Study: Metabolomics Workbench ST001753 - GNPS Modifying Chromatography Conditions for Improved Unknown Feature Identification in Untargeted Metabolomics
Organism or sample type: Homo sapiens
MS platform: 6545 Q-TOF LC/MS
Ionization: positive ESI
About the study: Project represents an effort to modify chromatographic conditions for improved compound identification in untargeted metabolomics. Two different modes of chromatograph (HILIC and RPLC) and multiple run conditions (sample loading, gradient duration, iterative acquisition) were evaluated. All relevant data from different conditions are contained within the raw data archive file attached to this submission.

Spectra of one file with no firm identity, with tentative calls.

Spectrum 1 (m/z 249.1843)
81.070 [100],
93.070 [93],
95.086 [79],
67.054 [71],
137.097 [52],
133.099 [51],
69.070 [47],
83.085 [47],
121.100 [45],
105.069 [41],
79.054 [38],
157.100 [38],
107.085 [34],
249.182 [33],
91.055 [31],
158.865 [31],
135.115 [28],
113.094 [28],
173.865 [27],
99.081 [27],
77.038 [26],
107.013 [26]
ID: By mass alone: 107.085 C8H11+, 105.069 C8H9+, 99.081 C6H11O+, 95.086 C7H11+, 93.070 C7H9+, 91.055 C7H7+, 83.085 C6H11+, 79.054 C6H7+, 77.038 C6H5+, 69.070 C5H9+, 67.054 C5H7+. Often a marker: 91.055 (benzyl or tropylium); isomers are possible. Formula: undetermined. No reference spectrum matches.

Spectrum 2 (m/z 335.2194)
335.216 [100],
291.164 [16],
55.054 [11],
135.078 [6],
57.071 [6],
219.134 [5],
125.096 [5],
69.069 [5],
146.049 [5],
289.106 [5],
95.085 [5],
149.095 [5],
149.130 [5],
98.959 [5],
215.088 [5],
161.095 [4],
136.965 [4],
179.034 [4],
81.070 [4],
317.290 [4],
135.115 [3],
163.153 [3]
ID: By mass alone: 125.096 C8H13O+, 81.070 C6H9+, 69.069 C5H9+, 55.054 C4H7+. Formula: undetermined. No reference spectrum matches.

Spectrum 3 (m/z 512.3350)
512.334 [100] "C24H51NO8P+ (precursor)",
104.107 [95] "C5H14NO+",
184.073 [77] "C5H15NO4P+",
494.322 [17] "C24H49NO7P+",
86.097 [8] "C5H12N+",
185.076 [4],
60.080 [4] "C3H10N+",
124.999 [3],
258.109 [3],
311.256 [2]
ID: A weak lead: LPC 16:0;O, C24H50NO8P, [M+H]+. (p = 0.98)

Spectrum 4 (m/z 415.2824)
415.280 [100] "C24H40NaO4+ (precursor)",
119.085 [19] "C9H11+",
81.070 [17] "C6H9+",
95.086 [9] "C7H11+",
397.270 [8] "C24H38NaO3+",
76.040 [7],
123.117 [6] "C9H15+",
121.100 [4],
93.070 [4] "C7H9+",
109.100 [4],
398.272 [4],
149.133 [3],
397.306 [3],
71.084 [3],
158.078 [3],
97.100 [3],
177.162 [2],
135.114 [2],
369.193 [2],
100.111 [2],
159.112 [2],
177.039 [2]
ID: Ion formula probably C24H40NaO4+. (p = 0.56)

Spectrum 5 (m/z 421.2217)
217.031 [100] "C6H10NaO7+",
245.186 [60] "C15H26NaO+",
421.221 [42] "C21H34NaO7+ (precursor)",
199.020 [31] "C6H8NaO6+",
81.070 [25] "C6H9+",
246.189 [12],
137.131 [8] "C10H17+",
95.085 [7] "C7H11+",
135.116 [6] "C10H15+",
195.124 [5],
162.999 [5] "C6H4NaO4+",
157.008 [5],
187.143 [5],
123.114 [5],
181.012 [4] "C8H5O5+",
118.086 [4],
121.100 [4],
194.128 [4],
100.112 [4],
113.093 [3],
163.147 [3],
389.228 [3]
ID: Tentatively CC(C)=CCCC(C)=CCCC(C)=CCOC1OC(C(=O)O)C(O)C(O)C1O or a related isomer (C21H34O7, [M+Na]+). (p = 0.54).
Structure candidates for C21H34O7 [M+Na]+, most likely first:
CC(C)=CCCC(C)=CCCC(C)=CCOC1OC(C(=O)O)C(O)C(O)C1O 0.54
not listed 0.46

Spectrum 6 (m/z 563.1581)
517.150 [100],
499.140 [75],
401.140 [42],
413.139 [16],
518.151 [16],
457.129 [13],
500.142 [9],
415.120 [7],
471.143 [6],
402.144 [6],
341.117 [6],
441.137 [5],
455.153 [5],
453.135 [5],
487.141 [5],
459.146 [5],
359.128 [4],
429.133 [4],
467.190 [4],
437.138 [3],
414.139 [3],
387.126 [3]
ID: Neutral losses: CH2O2 to 517.150, CH2O2 + H2O to 499.140. Formula: undetermined. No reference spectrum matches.

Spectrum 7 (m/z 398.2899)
210.148 [100] "C12H20NO2+",
128.070 [52] "C6H10NO2+",
280.191 [27] "C16H26NO3+",
111.044 [14] "C6H7O2+",
100.112 [13] "C6H14N+",
182.152 [12],
129.054 [6] "C6H9O3+",
398.290 [6] "C22H40NO5+ (precursor)",
83.086 [5],
270.242 [5] "C16H32NO2+",
281.192 [4],
100.077 [4],
380.272 [4],
153.124 [4],
381.284 [3],
211.149 [3],
135.117 [3],
332.148 [3],
171.140 [3],
252.231 [3],
282.178 [2],
317.245 [2]
ID: Ion formula probably C22H40NO5+. (p = 0.76)

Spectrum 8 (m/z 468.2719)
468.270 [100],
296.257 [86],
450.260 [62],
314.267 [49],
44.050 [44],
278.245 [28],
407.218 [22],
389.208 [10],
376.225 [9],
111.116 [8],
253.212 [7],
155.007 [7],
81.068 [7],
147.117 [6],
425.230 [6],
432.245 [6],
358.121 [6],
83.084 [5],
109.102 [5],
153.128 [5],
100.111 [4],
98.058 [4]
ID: Neutral losses: H2O to 450.260. By mass alone: 153.128 C10H17O+, 147.117 C11H15+, 44.050 C2H6N+. Formula candidates: C26H39NNaO5+ (score 0.38, explains 74%). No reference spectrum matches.

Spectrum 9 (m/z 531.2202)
531.219 [100] "C26H36NaO10+ (precursor)",
355.186 [27] "C20H28NaO4+",
309.181 [7] "C19H26NaO2+",
356.191 [4],
485.213 [2] "C25H34NaO8+",
181.007 [1],
342.119 [1],
513.267 [1],
428.056 [1],
513.187 [1],
397.185 [1],
337.272 [1],
486.219 [1],
341.108 [1],
123.117 [1],
157.108 [1]
ID: Ion C26H36NaO10+, likely [M+Na]+ of C26H36O10; structure open. (p = 0.88)

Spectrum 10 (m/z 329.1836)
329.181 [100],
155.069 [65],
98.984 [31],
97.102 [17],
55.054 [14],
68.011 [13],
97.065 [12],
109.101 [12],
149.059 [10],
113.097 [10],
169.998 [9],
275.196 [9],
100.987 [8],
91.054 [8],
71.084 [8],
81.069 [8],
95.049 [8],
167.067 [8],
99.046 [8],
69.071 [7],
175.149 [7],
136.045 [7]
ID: By mass alone: 109.101 C8H13+, 95.049 C6H7O+, 91.054 C7H7+, 81.069 C6H9+, 55.054 C4H7+. Formula: undetermined. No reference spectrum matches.

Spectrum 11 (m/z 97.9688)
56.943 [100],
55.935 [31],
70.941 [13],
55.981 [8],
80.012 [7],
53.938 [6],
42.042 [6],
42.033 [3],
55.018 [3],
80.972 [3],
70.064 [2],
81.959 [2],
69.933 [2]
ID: Reads as inorganic or metal-containing ion. (p = 0.80)

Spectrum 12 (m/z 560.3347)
184.073 [100] "C5H15NO4P+",
542.324 [72] "C28H49NO7P+",
104.107 [39] "C5H14NO+",
543.326 [10],
524.310 [6] "C28H47NO6P+",
86.096 [3],
185.075 [2]
ID: Probably LPC 20:4;O, C28H50NO8P, as [M+H]+. (p = 0.81)

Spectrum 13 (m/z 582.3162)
523.241 [100] "C25H41NaO8P+",
104.107 [88] "C5H14NO+",
582.315 [80] "C28H50NNaO8P+ (precursor)",
399.249 [18],
524.243 [11],
86.096 [9] "C5H12N+",
146.981 [4] "C2H5NaO4P+",
297.121 [2]
ID: A weak lead: PC 20:3, C28H50NO8P, [M+Na]+. (p = 0.58)

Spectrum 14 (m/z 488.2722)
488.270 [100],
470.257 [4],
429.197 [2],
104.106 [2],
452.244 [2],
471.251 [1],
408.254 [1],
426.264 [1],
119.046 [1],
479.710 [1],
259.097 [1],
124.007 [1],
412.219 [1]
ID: Neutral losses: C3H9N to 429.197. By mass alone: 104.106 C5H14NO+. Often a marker: 104.106 (choline); isomers are possible. Formula: undetermined. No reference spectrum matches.

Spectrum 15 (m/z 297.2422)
81.070 [100] "C6H9+",
95.086 [88] "C7H11+",
109.101 [85] "C8H13+",
69.070 [72] "C5H9+",
67.054 [59] "C5H7+",
107.085 [55] "C8H11+",
123.116 [48] "C9H15+",
121.101 [47] "C9H13+",
125.096 [40] "C8H13O+",
97.101 [37] "C7H13+",
279.230 [33],
79.053 [30] "C6H7+",
135.117 [26] "C10H15+",
83.085 [25] "C6H11+",
43.018 [24] "C2H3O+",
57.070 [22] "C4H9+",
93.069 [22] "C7H9+",
55.054 [21] "C4H7+",
149.131 [17],
173.132 [15],
243.207 [15],
139.113 [15]
ID: A weak lead: FA 18:1;O2, C18H34O4, [M+H-H2O]+. (p = 0.53)

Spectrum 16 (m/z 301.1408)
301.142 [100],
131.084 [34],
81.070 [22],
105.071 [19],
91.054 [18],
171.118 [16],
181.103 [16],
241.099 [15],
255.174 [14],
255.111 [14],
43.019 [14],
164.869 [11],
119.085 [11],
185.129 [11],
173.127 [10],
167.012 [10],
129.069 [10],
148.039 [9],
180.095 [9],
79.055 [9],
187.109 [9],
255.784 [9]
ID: The ion is C16H22NaO4+.

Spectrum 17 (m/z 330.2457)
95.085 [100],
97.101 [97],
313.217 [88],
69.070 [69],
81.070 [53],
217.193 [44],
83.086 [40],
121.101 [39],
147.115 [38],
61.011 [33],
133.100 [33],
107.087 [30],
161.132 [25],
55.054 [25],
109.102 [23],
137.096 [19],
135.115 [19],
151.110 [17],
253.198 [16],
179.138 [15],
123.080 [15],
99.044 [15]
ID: By mass alone: 121.101 C9H13+, 99.044 C5H7O2+, 97.101 C7H13+, 95.085 C7H11+, 83.086 C6H11+, 81.070 C6H9+, 69.070 C5H9+, 55.054 C4H7+. Formula: undetermined. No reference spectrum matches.

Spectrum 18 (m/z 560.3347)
184.072 [100] "C5H15NO4P+",
542.322 [33] "C28H49NO7P+",
104.107 [33] "C5H14NO+",
501.256 [17],
560.330 [14] "C28H51NO8P+ (precursor)",
86.096 [4] "C5H12N+",
543.327 [3],
185.076 [2],
377.267 [2]
ID: Ion C28H51NO8P+, likely [M+H]+ of C28H50NO8P; structure open. Likely class: Glycerophospholipids. (p = 0.97)

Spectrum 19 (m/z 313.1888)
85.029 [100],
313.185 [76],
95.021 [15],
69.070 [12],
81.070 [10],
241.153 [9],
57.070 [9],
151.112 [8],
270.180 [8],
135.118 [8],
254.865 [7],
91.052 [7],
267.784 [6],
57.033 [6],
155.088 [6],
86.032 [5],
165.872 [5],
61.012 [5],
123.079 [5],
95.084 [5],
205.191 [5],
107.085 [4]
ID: By mass alone: 85.029 C4H5O2+, 81.070 C6H9+, 57.070 C4H9+, 57.033 C3H5O+. Formula: undetermined. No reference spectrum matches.

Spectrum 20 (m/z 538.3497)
538.349 [100] "C26H53NO8P+ (precursor)",
104.107 [93] "C5H14NO+",
184.072 [79] "C5H15NO4P+",
520.336 [15],
521.343 [3],
71.076 [3],
86.098 [2],
69.069 [2],
247.957 [2],
415.037 [2],
467.317 [2]
ID: Probably LPC 18:1;O, C26H52NO8P, as [M+H]+. (p = 0.89)

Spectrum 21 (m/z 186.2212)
186.220 [100] "C12H28N+ (precursor)",
130.158 [22] "C8H20N+",
57.070 [19] "C4H9+",
74.097 [13] "C4H12N+",
138.978 [4],
143.082 [4],
70.073 [4],
72.936 [3],
96.936 [3],
56.964 [3],
140.916 [2],
55.934 [2],
93.055 [2],
158.067 [2],
59.048 [2],
81.069 [1],
128.139 [1],
143.878 [1],
86.098 [1],
130.051 [1],
41.038 [1],
79.983 [1]
ID: Ion formula probably C12H28N+. The call may need more than this one scan. (p = 0.84)

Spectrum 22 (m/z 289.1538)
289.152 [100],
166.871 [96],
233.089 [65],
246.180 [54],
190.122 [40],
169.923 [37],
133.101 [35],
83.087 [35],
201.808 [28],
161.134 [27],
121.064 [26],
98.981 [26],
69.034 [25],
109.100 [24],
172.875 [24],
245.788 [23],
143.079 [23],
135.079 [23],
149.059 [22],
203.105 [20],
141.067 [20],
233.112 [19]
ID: By mass alone: 133.101 C10H13+, 109.100 C8H13+, 69.034 C4H5O+. Formula: undetermined. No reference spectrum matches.
